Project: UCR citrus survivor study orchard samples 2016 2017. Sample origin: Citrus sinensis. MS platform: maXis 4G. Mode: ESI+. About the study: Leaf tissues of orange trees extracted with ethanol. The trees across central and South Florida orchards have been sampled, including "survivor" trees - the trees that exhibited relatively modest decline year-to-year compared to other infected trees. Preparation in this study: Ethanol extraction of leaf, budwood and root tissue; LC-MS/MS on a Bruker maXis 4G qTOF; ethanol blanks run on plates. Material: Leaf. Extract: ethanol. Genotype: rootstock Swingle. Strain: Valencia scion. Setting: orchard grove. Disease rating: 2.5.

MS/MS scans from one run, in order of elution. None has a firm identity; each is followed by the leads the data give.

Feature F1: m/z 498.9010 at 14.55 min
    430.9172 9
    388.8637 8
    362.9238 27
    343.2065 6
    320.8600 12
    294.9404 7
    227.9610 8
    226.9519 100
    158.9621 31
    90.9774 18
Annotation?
Likely inorganic or metal-containing ion. Confidence 0.80.

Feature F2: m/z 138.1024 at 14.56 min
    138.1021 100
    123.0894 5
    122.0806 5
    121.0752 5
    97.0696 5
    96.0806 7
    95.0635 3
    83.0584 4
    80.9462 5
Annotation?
C7H12N3+; most likely C7H11N3 as [M+H]+. No structure assigned.

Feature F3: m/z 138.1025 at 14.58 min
    138.1022 100 C7H12N3+ (precursor)
    122.0856 3
    116.9734 4
    96.0814 3 C6H10N+ (loss of CH2N2)
    95.0612 2 C5H7N2+ (loss of C2H5N)
    80.0499 3 C5H6N+ (loss of C2H6N2)
Identity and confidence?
C7H12N3+; most likely C7H11N3 as [M+H]+. No structure assigned. Confidence 0.92.
Structure candidates, most likely first: 3,4,4a,5-tetrahydropyrrolo[1,2-c]pyrimidin-1-amine, NC1=NCCC2CC=CN12 as [M+H]+, p=0.10 | 4-N,4-N-dimethylpyridin-1-ium-1,4-diamine, CN(C)c1cc[n+](N)cc1 as [M]+, p=0.05 | C=CC=C(C=NNC)N=C as [M+H]+, p=0.05 | 5-methyl-3,4,6,7-tetrahydroimidazo[4,5-c]pyridine, CN1CCc2nc[nH]c2C1 as [M+H]+, p=0.04 | other, p=0.76

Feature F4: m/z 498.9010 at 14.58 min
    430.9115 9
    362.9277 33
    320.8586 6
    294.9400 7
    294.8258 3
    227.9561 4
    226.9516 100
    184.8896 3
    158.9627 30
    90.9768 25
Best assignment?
Likely inorganic or metal-containing ion. Confidence 0.80.

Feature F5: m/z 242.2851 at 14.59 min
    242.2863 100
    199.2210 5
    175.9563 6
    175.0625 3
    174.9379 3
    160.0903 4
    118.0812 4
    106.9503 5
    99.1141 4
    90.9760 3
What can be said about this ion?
The ion is C16H36N+. This scan alone may not settle the call.

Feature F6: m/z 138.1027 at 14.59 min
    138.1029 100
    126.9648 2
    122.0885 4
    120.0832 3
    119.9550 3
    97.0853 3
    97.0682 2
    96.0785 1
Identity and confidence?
Tentative composition C7H12N3+.

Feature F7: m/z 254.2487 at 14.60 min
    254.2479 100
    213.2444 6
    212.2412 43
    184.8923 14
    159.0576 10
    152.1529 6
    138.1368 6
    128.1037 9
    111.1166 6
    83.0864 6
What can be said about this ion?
The ion is C16H32NO+. This scan alone may not settle the call.

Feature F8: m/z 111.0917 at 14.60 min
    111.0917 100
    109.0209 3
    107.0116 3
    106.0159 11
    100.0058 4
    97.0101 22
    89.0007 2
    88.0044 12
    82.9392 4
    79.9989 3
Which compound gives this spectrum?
Tentative composition C6H11N2+. This scan alone may not settle the call.
